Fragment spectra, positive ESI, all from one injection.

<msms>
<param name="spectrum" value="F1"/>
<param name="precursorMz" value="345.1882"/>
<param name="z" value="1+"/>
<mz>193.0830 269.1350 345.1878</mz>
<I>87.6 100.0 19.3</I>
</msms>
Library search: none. Formula: undetermined. It comes off at 126 s.

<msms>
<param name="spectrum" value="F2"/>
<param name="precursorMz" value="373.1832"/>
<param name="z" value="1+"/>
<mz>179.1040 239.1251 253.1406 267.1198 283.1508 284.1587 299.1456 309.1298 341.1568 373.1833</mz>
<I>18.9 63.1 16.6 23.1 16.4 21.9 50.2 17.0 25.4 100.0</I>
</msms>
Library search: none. Ranked ion formulas (unconfirmed): C16H30NaO8+, score 0.16. Losses from the precursor: CH4O to 341.1568. It comes off at 145 s.

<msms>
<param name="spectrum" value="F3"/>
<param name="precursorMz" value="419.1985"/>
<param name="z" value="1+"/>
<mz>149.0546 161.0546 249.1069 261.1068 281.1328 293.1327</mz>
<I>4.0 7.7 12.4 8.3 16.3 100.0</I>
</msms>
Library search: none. Ranked ion formulas (unconfirmed): C22H31N2O4S+, score 0.31. It comes off at 150 s.

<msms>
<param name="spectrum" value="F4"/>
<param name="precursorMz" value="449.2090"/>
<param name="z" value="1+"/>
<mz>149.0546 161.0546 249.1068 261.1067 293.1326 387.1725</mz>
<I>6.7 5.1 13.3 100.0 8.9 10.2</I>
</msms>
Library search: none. Ranked ion formulas (unconfirmed): C23H33N2O5S+, score 0.19. It comes off at 171 s.

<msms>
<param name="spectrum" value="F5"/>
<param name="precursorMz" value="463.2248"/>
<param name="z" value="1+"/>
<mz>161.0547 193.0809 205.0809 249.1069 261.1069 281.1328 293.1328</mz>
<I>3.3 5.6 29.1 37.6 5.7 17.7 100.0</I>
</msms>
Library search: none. Ranked ion formulas (unconfirmed): C24H35N2O5S+, score 0.11. It comes off at 184 s.

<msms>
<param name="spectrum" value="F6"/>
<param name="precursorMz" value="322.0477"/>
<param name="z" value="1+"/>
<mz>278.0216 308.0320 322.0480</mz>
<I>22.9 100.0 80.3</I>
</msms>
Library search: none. Formula: undetermined. It comes off at 188 s.

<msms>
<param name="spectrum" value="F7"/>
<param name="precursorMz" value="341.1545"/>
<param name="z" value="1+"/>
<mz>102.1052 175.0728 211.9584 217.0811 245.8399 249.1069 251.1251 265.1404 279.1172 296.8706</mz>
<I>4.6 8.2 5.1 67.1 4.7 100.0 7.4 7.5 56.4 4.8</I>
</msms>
C11H22N6NaO5+; most likely C11H22N6O5 as [M+Na]+. No structure assigned. Estimated probability 0.73. It comes off at 188 s.
Possible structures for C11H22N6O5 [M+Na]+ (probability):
  0.20 COCNc1nc(N(CO)COC)nc(N(CO)COC)n1
  0.17 COCN(CO)c1nc(NCO)nc(N(COC)COC)n1
  0.63 none of these
Peak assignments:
  217.0811 = C8H13N2O5+
  249.1069 = C8H14N6NaO2+ (loss of C3H8O3)
  251.1251 = C10H15N6O2+ (loss of CH7NaO3)
  265.1404 = C11H17N6O2+ (loss of H5NaO3)
  279.1172 = C9H16N6NaO3+ (loss of C2H6O2)

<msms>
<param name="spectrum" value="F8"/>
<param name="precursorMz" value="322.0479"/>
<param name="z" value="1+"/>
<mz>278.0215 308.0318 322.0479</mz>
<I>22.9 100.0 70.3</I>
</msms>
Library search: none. Ranked ion formulas (unconfirmed): C13H12N3O5S+, score 0.18. It comes off at 196 s.

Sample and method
Organism: Methanobacterium
MS platform: Q-Exactive
Study design: Untargeted LC-MS/MS natural product screening of a methane-producing archaeon (Methanobacterium). Wild type, a 15N-labelled wild type and a knockout strain were each run in duplicate.
Genotype: wild type
Treatment: 15N labelling
Method: Q-Exactive, MS2 high resolution
Study: Methanobacter - Natural Product screen
Tags: Natural Products, Screening, Methane Bacteria, Metabolomics
MassIVE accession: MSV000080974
